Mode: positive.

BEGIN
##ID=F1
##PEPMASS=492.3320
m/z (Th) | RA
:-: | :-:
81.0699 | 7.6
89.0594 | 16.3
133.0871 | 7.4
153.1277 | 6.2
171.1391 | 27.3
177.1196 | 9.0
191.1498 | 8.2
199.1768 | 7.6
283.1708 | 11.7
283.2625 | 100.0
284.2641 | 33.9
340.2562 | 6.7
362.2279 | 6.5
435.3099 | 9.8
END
Best ion formula, uncertain: C28H46NO6+. Estimated probability 0.85. Observed at 441 s.
Assigned peaks: 81.0699 C6H9+; 153.1277 C10H17O+; 283.2625 C18H35O2+; 435.3099 C26H43O5+ (C2H3NO lost)

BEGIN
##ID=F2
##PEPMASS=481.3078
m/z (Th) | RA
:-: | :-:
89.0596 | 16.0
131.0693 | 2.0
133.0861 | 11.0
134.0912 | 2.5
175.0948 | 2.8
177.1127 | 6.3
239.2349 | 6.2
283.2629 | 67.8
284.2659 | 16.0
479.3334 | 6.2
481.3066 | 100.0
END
Small ions: 89.0596 C4H9O2+. Possible markers: 89.0596 (polyethylene glycol unit). Observed at 442 s.

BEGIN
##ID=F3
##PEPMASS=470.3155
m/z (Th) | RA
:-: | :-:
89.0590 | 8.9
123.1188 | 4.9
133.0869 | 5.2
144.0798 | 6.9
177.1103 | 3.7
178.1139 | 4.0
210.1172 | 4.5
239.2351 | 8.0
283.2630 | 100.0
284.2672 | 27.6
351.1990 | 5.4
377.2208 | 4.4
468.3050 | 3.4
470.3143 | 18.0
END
Small ions: 144.0798 C10H10N+, 89.0590 C4H9O2+. Observed at 443 s.

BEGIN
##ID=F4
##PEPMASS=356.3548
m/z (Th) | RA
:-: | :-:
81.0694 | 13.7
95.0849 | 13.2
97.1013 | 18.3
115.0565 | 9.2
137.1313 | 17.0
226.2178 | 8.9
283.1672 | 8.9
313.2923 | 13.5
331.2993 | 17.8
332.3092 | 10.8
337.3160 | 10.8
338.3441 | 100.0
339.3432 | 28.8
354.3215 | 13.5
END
The ion is C22H46NO2+. This scan alone may not settle the call. Observed at 428 s.

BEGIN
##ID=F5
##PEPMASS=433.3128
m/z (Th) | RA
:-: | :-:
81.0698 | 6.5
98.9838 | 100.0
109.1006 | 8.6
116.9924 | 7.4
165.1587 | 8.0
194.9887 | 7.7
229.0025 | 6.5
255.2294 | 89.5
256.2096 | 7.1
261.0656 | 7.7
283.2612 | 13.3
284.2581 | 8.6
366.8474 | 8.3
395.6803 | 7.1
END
Small ions: 109.1006 C8H13+, 81.0698 C6H9+. Observed at 450 s.

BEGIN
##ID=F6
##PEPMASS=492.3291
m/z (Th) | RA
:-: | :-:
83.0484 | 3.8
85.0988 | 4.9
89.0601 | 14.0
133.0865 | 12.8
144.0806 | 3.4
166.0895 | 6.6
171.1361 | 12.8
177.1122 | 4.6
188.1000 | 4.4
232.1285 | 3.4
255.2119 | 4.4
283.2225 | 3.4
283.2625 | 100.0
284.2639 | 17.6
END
Best ion formula, uncertain: C28H46NO6+. This scan alone may not settle the call. Estimated probability 0.79. Observed at 441 s.
Assigned peaks: 283.2625 C18H35O2+

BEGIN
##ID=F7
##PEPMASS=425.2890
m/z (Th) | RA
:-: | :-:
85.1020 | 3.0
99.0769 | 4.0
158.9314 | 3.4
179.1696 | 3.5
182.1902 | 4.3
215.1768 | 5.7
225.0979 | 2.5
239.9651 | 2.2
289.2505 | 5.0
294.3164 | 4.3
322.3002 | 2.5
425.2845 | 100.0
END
Best ion formula, uncertain: C22H42NaO6+. This scan alone may not settle the call. Observed at 453 s.

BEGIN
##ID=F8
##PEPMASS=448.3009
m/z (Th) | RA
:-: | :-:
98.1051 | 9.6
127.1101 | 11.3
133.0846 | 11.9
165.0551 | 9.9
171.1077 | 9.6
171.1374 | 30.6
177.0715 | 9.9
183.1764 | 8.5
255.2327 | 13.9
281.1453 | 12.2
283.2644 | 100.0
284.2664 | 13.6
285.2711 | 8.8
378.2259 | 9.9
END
No confident match or formula. Observed at 446 s.

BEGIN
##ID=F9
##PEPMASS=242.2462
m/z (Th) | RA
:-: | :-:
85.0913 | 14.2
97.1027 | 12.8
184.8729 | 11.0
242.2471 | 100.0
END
The ion is C15H32NO+. This scan alone may not settle the call. Observed at 455 s.

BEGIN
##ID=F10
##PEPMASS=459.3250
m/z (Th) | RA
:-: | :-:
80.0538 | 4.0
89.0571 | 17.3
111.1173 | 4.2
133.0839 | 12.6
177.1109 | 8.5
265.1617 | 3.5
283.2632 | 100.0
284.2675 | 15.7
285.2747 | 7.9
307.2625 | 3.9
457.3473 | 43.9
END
Best ion formula, uncertain: C30H44NaO2+. This ion alone may not settle the call. Estimated probability 0.57. Observed at 443 s.
Assigned peaks: 111.1173 C8H15+; 283.2632 C18H35O2+

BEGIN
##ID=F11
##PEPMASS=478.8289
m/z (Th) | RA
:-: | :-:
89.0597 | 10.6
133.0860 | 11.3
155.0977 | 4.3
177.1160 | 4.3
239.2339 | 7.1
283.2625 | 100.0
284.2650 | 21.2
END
Small ions: 89.0597 C4H9O2+. Observed at 443 s.

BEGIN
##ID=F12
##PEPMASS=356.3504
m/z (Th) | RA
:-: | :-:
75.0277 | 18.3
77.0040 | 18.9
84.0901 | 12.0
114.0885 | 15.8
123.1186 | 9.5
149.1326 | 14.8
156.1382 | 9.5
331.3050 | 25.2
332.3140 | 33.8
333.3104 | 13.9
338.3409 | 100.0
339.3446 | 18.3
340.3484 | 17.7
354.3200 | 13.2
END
Best ion formula, uncertain: C22H46NO2+. Some main peaks are unassigned, so the spectrum may be mixed. Observed at 427 s.

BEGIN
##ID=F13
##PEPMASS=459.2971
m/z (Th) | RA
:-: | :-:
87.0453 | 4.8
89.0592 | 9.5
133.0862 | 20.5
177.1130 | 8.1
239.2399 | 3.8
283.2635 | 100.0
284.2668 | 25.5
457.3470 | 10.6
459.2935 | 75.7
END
Precursor loses C6H8O6 to 283.2635. Small ions: 89.0592 C4H9O2+. Tentative formulas, best first: C23H44N2O5P+, score 0.12. Observed at 444 s.

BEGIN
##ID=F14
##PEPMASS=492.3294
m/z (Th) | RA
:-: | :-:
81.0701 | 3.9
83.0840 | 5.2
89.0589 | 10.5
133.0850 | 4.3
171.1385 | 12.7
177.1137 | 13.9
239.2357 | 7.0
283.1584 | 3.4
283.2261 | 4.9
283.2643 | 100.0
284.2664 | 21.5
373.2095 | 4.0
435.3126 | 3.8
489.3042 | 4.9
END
Best ion formula, uncertain: C28H46NO6+. This scan alone may not settle the call. Estimated probability 0.81. Observed at 442 s.
Assigned peaks: 171.1385 C10H19O2+; 239.2357 C16H31O+; 283.2261 C17H31O3+; 283.2643 C18H35O2+

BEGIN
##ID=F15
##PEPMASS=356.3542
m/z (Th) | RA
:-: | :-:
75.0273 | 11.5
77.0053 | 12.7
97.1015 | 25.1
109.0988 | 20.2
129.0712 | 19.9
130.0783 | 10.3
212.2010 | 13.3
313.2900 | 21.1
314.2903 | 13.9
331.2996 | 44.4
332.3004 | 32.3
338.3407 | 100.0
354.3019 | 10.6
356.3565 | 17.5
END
The ion is C22H46NO2+. This scan alone may not settle the call. Observed at 427 s.

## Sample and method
Organism or sample type: Homo sapiens
Mass spectrometer: maXis impact HD
Preparation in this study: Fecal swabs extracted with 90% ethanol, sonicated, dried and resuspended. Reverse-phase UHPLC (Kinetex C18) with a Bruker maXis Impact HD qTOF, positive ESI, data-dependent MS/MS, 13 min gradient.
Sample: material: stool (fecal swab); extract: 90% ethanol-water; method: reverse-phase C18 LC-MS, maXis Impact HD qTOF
Title: American Gut Phase 1 - Metabolomics
Tags: human, stool, fecal, metabolome
